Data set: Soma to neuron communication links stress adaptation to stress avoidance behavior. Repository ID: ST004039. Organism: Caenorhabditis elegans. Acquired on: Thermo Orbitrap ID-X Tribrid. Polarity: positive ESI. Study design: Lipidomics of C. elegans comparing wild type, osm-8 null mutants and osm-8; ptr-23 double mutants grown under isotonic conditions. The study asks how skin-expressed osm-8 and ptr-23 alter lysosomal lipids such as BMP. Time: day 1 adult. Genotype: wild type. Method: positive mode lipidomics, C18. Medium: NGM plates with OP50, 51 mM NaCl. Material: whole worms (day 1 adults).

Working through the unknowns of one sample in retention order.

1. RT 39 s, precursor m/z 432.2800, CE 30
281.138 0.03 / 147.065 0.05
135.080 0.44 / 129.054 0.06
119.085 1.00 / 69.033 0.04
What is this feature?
Likely Nonaethylene glycol, OCCOCCOCCOCCOCCOCCOCCOCCOCCO (C18H38O10, [M+NH4]+). Class: Organooxygen compounds. A better scan would help confirm this. Estimated probability 0.85. The spectrum may be mixed.
Peaks: 119.085 = C9H11+ | 129.054 = C6H9O3+ | 135.080 = C9H11O+ | 147.065 = C6H11O4+
Possible structures for C18H38O10 [M+NH4]+ (probability): Nonaethylene glycol, OCCOCCOCCOCCOCCOCCOCCOCCOCCO: 0.85 | not listed: 0.15

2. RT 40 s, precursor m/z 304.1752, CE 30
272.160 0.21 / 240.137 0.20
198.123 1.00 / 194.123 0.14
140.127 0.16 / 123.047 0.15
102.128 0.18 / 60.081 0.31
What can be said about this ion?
By mass alone: 102.128 C6H16N+, 60.081 C3H10N+. No confident formula. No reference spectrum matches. The spectrum may be mixed.

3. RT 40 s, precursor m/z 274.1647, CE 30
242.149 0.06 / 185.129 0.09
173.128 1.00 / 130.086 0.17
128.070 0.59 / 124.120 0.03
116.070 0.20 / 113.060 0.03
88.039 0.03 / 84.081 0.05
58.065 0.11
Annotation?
By mass alone: 130.086 C6H12NO2+, 128.070 C6H10NO2+, 116.070 C5H10NO2+, 84.081 C5H10N+, 58.065 C3H8N+. No confident formula. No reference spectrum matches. The spectrum may be mixed.

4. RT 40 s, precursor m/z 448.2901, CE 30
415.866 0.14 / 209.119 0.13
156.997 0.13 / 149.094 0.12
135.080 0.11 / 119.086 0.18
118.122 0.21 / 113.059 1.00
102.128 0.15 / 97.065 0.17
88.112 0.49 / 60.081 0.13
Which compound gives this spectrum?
Tentative formulas, best first: C22H42NO8+ (73% of fragment height). If C22H42NO8+: assigned ions: 156.997 C2H5O8+, 135.080 C9H11O+, 119.086 C9H11+, 113.059 C6H9O2+, 97.065 C6H9O+. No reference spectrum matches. The spectrum may be mixed.

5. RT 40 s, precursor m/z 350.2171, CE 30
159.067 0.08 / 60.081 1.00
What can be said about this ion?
Best ion formula, uncertain: C16H32NO7+. A better scan would help confirm this. Estimated probability 0.87.
Peaks: 60.081 = C3H10N+

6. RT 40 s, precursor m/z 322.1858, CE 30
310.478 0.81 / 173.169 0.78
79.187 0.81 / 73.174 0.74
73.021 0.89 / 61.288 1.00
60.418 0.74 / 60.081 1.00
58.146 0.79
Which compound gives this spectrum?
Best ion formula, uncertain: C14H28NO7+. A better scan would help confirm this. Some main peaks are unassigned, so the spectrum may be mixed.

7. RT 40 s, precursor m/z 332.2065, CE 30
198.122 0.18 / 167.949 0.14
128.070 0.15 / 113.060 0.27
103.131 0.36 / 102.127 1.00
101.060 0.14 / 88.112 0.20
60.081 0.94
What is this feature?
Best ion formula, uncertain: C16H30NO6+. A better scan would help confirm this. Estimated probability 0.88.
Peaks: 60.081 = C3H10N+ | 88.112 = C5H14N+ | 101.060 = C5H9O2+ | 102.127 = C6H16N+ | 113.060 = C6H9O2+ | 128.070 = C6H10NO2+

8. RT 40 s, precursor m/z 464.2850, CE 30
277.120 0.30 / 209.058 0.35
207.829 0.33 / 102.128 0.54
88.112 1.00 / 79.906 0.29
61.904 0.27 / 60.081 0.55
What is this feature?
Best ion formula, uncertain: C22H42NO9+. A better scan would help confirm this. Estimated probability 0.74. The spectrum may be mixed.

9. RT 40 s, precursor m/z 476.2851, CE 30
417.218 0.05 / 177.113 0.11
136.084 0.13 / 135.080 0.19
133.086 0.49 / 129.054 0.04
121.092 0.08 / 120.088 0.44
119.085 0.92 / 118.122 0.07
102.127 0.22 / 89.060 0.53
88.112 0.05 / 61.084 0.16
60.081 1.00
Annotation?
Best ion formula, uncertain: C23H42NO9+. The call may need more than this one scan. Estimated probability 0.68. The spectrum may be mixed.
Peaks: 89.060 = C4H9O2+ | 119.085 = C9H11+ | 133.086 = C6H13O3+ | 135.080 = C9H11O+

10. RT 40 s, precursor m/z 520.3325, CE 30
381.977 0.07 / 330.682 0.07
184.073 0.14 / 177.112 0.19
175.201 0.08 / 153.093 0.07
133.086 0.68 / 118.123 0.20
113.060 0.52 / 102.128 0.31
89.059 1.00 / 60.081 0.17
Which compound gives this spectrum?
Best ion formula, uncertain: C22H50NO12+. Class: Organooxygen compounds. Estimated probability 0.79.
Peaks: 89.059 = C4H9O2+ | 113.060 = C6H9O2+ | 133.086 = C6H13O3+ | 177.112 = C8H17O4+ | 184.073 = C9H12O4+•

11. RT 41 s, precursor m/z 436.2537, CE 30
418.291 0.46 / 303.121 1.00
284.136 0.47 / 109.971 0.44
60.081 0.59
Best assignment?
Best ion formula, uncertain: C20H38NO9+. A better scan would help confirm this. Some main peaks are unassigned, so the spectrum may be mixed.

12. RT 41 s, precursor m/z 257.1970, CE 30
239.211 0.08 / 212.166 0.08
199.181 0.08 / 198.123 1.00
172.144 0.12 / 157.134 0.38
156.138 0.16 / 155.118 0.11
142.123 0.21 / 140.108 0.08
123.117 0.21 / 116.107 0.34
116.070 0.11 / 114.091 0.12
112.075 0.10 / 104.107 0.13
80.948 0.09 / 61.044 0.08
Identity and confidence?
Ion C12H25N4O2+, likely [M+H]+ of C12H24N4O2; structure open. Estimated probability 0.72. The spectrum may be mixed.
Peaks: 104.107 = C5H14NO+ | 112.075 = C6H10NO+ | 114.091 = C6H12NO+ | 116.070 = C5H10NO2+ | 116.107 = C6H14NO+ | 123.117 = C9H15+ | 142.123 = C8H16NO+ | 155.118 = C8H15N2O+ | 156.138 = C9H18NO+ | 157.134 = C8H17N2O+ | 172.144 = C8H18N3O+ (C4H7NO lost) | 198.123 = C9H16N3O2+ (C3H9N lost) | 199.181 = C11H23N2O+ (CH2N2O lost)

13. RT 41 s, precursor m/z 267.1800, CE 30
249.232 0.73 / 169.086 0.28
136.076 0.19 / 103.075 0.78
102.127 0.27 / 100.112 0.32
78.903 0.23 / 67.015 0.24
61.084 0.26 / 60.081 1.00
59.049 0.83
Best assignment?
Ion formula C12H27O6+; adduct and structure open. A better scan would help confirm this. The spectrum may be mixed.

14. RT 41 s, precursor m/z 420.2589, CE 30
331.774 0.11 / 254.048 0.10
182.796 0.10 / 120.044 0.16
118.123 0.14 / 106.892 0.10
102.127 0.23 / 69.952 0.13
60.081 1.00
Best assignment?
Best ion formula, uncertain: C20H38NO8+. A better scan would help confirm this. Estimated probability 0.89.
Peaks: 60.081 = C3H10N+ | 102.127 = C6H16N+ | 118.123 = C6H16NO+ | 120.044 = C7H6NO+

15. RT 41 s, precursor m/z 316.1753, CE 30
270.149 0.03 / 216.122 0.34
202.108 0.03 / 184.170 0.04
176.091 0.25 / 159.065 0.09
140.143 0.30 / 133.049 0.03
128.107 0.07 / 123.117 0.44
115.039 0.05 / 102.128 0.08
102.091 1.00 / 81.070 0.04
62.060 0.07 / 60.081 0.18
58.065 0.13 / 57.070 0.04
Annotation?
Best ion formula, uncertain: C15H26NO6+. Estimated probability 0.85. The spectrum may be mixed.
Peaks: 58.065 = C3H8N+ | 60.081 = C3H10N+ | 62.060 = C2H8NO+ | 81.070 = C6H9+ | 102.091 = C5H12NO+ | 102.128 = C6H16N+ | 115.039 = C5H7O3+ | 123.117 = C9H15+ | 128.107 = C7H14NO+ | 140.143 = C9H18N+ | 159.065 = C7H11O4+ | 176.091 = C7H14NO4+ | 216.122 = C10H18NO4+

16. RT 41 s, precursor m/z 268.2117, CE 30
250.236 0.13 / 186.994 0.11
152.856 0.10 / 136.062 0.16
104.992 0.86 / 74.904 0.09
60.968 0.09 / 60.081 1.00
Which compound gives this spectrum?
Ion formula C12H30NO5+; adduct and structure open. A better scan would help confirm this.

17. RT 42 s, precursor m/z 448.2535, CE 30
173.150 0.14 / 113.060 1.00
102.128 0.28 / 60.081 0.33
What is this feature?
Best ion formula, uncertain: C21H38NO9+. This ion alone may not settle the call. Estimated probability 0.76.
Peaks: 60.081 = C3H10N+ | 102.128 = C6H16N+ | 113.060 = C6H9O2+

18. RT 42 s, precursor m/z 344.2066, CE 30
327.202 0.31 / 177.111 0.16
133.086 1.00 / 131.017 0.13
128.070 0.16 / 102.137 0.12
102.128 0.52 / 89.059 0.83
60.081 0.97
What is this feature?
Best ion formula, uncertain: C17H30NO6+. Estimated probability 0.87. The spectrum may be mixed.
Peaks: 60.081 = C3H10N+ | 89.059 = C4H9O2+ | 102.128 = C6H16N+ | 128.070 = C6H10NO2+ | 133.086 = C6H13O3+

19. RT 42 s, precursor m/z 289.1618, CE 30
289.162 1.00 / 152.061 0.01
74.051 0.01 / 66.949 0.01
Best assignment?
Ion formula C12H26NaO6+; adduct and structure open. This ion alone may not settle the call.

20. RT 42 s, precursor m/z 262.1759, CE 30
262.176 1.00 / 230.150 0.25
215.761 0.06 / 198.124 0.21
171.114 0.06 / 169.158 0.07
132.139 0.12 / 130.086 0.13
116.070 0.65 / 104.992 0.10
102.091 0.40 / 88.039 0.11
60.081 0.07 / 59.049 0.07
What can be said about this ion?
Best ion formula, uncertain: C11H24N3O4+. Estimated probability 0.81.
Peaks: 59.049 = C3H7O+ | 60.081 = C3H10N+ | 88.039 = C3H6NO2+ | 102.091 = C5H12NO+ | 116.070 = C5H10NO2+ | 130.086 = C6H12NO2+ | 132.139 = C7H18NO+ | 230.150 = C10H20N3O3+ (CH4O lost) | 262.176 = C11H24N3O4+ (precursor)

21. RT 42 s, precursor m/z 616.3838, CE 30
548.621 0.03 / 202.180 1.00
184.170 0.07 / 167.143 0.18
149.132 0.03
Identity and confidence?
Tentative formulas, best first: C35H54NO8+ (75% of fragment height). The first would be C35H53NO8 as [M+H]+. If C35H54NO8+: assigned ions: 202.180 C11H24NO2+, 184.170 C11H22NO+, 167.143 C11H19O+. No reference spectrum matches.

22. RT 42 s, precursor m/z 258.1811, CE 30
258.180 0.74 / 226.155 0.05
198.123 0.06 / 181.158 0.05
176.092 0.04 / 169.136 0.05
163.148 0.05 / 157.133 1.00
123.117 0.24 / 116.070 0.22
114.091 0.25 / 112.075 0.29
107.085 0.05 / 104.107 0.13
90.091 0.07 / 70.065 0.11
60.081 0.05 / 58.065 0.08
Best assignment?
Best ion formula, uncertain: C12H24N3O3+. Estimated probability 0.77.
Peaks: 58.065 = C3H8N+ | 60.081 = C3H10N+ | 70.065 = C4H8N+ | 90.091 = C4H12NO+ | 104.107 = C5H14NO+ | 107.085 = C8H11+ | 112.075 = C6H10NO+ | 114.091 = C6H12NO+ | 116.070 = C5H10NO2+ | 123.117 = C9H15+ | 157.133 = C8H17N2O+ | 198.123 = C9H16N3O2+ (C3H8O lost) | 226.155 = C11H20N3O2+ (CH4O lost) | 258.180 = C12H24N3O3+ (precursor)

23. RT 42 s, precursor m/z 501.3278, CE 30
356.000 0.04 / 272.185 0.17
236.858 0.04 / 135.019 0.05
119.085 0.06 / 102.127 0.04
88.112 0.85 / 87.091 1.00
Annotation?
By mass alone: 119.085 C9H11+, 88.112 C5H14N+, 87.091 C4H11N2+. Tentative formulas, best first: C24H45N4O7+ (88% of fragment height). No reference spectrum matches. The spectrum may be mixed.

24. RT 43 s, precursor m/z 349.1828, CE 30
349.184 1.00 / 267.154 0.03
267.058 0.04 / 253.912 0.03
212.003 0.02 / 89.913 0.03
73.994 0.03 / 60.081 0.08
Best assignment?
Ion formula C14H30NaO8+; adduct and structure open. This ion alone may not settle the call. The spectrum may be mixed.

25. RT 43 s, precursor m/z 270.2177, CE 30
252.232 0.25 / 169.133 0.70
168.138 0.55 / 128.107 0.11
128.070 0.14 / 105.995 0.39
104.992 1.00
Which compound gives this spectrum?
By mass alone: 169.133 C9H17N2O+, 168.138 C10H18NO+, 128.107 C7H14NO+. No confident formula. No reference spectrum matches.
